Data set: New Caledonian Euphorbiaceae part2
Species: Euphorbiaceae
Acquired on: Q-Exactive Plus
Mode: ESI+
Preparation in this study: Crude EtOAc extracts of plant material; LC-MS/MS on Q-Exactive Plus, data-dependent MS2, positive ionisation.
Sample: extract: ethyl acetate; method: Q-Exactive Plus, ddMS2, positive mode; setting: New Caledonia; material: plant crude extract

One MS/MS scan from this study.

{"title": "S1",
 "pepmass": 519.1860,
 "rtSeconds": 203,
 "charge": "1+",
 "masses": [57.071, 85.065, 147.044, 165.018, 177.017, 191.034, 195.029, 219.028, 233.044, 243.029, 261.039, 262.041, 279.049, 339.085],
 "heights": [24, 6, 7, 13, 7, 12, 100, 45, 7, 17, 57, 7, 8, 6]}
Fragments with one fitting formula: 85.065 C5H9O+, 57.071 C4H9+.
